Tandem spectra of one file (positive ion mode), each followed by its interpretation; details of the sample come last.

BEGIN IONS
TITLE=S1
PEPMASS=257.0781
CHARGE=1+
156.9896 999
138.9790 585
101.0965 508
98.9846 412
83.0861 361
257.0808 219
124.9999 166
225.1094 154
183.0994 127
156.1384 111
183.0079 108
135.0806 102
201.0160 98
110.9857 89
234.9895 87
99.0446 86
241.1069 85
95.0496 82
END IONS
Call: Tentative composition C13H14NaO4+. This ion alone may not settle the call. (p = 0.67). Observed at 1.7 min.
Fragment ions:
83.0861 = C6H11+
95.0496 = C6H7O+
99.0446 = C5H7O2+
135.0806 = C9H11O+
201.0160 = C9H6NaO4+ (C4H8 lost)
257.0808 = precursor

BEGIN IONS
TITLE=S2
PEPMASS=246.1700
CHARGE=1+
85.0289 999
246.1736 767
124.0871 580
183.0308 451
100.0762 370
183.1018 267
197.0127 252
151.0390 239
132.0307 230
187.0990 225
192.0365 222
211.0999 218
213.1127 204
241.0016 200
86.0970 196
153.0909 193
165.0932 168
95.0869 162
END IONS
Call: Fragments with one fitting formula: 124.0871 C6H10N3+, 100.0762 C5H10NO+, 86.0970 C5H12N+, 85.0289 C4H5O2+. Possible markers: 86.0970 (leucine or isoleucine immonium). Observed at 1.7 min.

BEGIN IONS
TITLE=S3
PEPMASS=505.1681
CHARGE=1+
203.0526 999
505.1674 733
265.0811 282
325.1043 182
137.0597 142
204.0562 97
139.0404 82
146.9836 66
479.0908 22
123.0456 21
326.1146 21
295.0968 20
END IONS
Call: Tentatively Hovetrichoside A, COc1cc(C(CO)C(OC2OC(CO)C(O)C(O)C2O)c2ccc(O)c(OC)c2)ccc1O or a related isomer (C23H30O11, [M+Na]+). A better scan would help confirm this. (p = 0.52). Observed at 1.6 min.
Fragment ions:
137.0597 = C8H9O2+
203.0526 = C6H12NaO6+
325.1043 = C17H18NaO5+
505.1674 = precursor

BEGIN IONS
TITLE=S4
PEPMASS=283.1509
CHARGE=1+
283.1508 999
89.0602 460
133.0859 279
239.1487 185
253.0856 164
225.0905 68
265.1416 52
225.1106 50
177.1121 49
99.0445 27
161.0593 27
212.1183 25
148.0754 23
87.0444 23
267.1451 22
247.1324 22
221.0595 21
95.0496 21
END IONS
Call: Tentative composition C13H24NaO5+. (p = 0.53). Observed at 1.7 min.
Fragment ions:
87.0444 = C4H7O2+
89.0602 = C4H9O2+
95.0496 = C6H7O+
99.0445 = C5H7O2+
177.1121 = C8H17O4+
225.1106 = C10H18NaO4+ (C3H6O lost)
265.1416 = C13H22NaO4+ (H2O lost)
283.1508 = precursor

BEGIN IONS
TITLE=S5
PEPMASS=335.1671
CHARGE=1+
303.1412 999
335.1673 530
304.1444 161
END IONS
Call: Tentative composition C13H28NaO8+. This ion alone may not settle the call. (p = 0.70). Observed at 1.8 min.
Fragment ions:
303.1412 = C12H24NaO7+ (CH4O lost)
335.1673 = precursor

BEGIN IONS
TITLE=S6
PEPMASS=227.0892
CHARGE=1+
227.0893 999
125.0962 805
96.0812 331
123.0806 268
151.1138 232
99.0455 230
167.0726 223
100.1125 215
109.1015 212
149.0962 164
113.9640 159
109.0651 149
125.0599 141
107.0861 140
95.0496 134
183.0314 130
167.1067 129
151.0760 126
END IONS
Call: Ion formula C9H16NaO5+; adduct and structure open. This ion alone may not settle the call. Observed at 1.6 min.

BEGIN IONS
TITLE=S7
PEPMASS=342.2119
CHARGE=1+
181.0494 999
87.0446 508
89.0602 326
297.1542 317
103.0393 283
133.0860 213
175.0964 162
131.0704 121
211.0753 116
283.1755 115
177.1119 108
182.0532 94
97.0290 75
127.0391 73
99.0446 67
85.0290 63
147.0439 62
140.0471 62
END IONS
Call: Tentative composition C14H32NO8+. (p = 0.67). Observed at 1.7 min.
Fragment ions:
85.0290 = C4H5O2+
87.0446 = C4H7O2+
89.0602 = C4H9O2+
97.0290 = C5H5O2+
99.0446 = C5H7O2+
103.0393 = C4H7O3+
127.0391 = C6H7O3+
131.0704 = C6H11O3+
147.0439 = C9H7O2+
175.0964 = C8H15O4+
177.1119 = C8H17O4+
181.0494 = C9H9O4+
283.1755 = C12H27O7+ (C2H5NO lost)
297.1542 = C12H25O8+ (C2H7N lost)

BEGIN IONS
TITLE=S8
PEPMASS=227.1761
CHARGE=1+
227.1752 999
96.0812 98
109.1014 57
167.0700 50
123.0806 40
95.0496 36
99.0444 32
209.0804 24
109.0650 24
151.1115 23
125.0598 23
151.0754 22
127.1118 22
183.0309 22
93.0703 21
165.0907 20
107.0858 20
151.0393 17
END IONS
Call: Tentative composition C12H23N2O2+. (p = 0.80). Observed at 1.7 min.
Fragment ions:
93.0703 = C7H9+
95.0496 = C6H7O+
96.0812 = C6H10N+
99.0444 = C5H7O2+
107.0858 = C8H11+
109.0650 = C7H9O+
109.1014 = C8H13+
123.0806 = C8H11O+
125.0598 = C7H9O2+
127.1118 = C8H15O+
151.1115 = C10H15O+ (C2H8N2O lost)
227.1752 = precursor

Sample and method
Listed for the study as a whole: Homo sapiens, environmental samples
Mass spectrometer: Orbitrap (Q-Exactive)
Preparation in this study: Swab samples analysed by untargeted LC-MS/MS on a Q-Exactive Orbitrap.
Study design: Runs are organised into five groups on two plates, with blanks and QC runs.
Material: swab
Accession: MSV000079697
